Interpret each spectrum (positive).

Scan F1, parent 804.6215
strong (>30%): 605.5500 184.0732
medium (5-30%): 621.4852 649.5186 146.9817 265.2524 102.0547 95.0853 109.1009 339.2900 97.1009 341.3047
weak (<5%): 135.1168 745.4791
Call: Low-mass fragments fit 109.1009 C8H13+, 102.0547 C4H8NO2+, 95.0853 C7H11+. No confident formula. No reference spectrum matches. RT 3245 s.

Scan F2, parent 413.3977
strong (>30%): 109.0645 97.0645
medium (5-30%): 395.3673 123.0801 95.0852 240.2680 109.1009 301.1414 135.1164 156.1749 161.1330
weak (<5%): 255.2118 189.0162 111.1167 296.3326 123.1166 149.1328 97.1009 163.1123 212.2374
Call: Assigned ions: 109.0645 C7H9O+, 97.0645 C6H9O+. C26H53O3+; most likely C26H52O3 as [M+H]+. No structure assigned. (p = 0.78). RT 3275 s.

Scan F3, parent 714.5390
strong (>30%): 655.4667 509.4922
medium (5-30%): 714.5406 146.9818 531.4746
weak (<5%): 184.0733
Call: Neutral losses: C3H9N to 655.4667. Fragment formulas: 655.4667 C35H69NaO7P+, 509.4922 C33H65O3+, 146.9818 C2H5NaO4P+. Probably PC O-30:0, C38H78NO7P, as [M+Na]+. (p = 0.89). RT 3264 s.

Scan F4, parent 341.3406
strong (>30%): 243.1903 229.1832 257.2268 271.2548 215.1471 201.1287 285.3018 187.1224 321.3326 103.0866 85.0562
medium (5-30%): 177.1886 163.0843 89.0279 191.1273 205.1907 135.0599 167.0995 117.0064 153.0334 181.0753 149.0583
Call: Composition C22H45O2+; not identified further. This scan alone may not settle the call. Much of the strong signal is not assigned to this ion. RT 3268 s.

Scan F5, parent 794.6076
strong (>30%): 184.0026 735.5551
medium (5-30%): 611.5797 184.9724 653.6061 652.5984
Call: Tentative composition C46H85NO7P+. This scan alone may not settle the call. (p = 0.68). RT 3273 s.

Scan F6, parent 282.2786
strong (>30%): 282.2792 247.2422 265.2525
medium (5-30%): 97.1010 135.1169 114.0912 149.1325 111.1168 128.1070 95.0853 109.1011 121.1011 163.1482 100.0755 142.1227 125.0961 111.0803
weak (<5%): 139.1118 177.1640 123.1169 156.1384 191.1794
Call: Neutral losses: NH3 to 265.2525, H2O + NH3 to 247.2422. Fragment formulas: 265.2525 C18H33O+, 247.2422 C18H31+, 97.1010 C7H13+. Tentatively the lipid FA 18:1 amide (C18H35NO, [M+H]+). (p = 0.61). RT 3294 s.

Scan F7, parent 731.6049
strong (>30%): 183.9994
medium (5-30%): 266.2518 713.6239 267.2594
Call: Composition C41H84N2O6P+; not identified further. This scan alone may not settle the call. RT 3284 s.

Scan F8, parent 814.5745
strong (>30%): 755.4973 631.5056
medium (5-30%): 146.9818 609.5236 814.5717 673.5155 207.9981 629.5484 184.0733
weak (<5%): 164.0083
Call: Probably PC O-38:6, C46H82NO7P, as [M+Na]+. (p = 0.80). RT 3277 s.

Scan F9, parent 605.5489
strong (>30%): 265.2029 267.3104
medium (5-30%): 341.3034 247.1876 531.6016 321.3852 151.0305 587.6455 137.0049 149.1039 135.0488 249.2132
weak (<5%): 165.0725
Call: Tentative composition C39H73O4+. Much of the strong signal is not assigned to this ion. RT 3267 s.

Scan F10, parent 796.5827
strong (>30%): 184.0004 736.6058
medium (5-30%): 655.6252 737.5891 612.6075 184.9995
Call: Tentative composition C45H83NO8P+. RT 3290 s.

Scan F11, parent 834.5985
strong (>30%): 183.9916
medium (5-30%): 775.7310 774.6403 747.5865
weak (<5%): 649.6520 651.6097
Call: Tentative composition C48H85NO8P+. This scan alone may not settle the call. (p = 0.70). RT 3292 s.

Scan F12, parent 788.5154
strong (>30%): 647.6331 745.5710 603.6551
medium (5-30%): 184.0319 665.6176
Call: Tentative composition C43H76NNaO8P+. This scan alone may not settle the call. Much of the strong signal is not assigned to this ion. RT 3251 s.

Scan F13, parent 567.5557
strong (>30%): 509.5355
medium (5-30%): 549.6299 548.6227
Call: Reads as inorganic or metal-containing ion. This scan alone may not settle the call. (p = 0.78). RT 3256 s.

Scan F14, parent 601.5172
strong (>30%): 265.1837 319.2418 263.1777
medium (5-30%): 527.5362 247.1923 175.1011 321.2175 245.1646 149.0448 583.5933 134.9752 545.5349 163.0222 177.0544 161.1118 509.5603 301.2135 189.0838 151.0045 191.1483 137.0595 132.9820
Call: Tentative composition C39H69O4+. This scan alone may not settle the call. Much of the strong signal is not assigned to this ion. RT 3262 s.

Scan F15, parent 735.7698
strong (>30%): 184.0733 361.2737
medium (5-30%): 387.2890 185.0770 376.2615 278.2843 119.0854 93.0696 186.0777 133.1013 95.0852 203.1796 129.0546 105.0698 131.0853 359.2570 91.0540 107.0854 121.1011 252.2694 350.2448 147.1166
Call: Low-mass fragments fit 133.1013 C10H13+, 119.0854 C9H11+, 93.0696 C7H9+. No confident formula. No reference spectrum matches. RT 3258 s.

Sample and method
Source: Homo sapiens
Mass spectrometer: LTQ Orbitrap Velos
Time: 24 hours
Treatment: mock infection
Method: lipidomics, positive mode
Material: Calu-3 2B4 cells
Data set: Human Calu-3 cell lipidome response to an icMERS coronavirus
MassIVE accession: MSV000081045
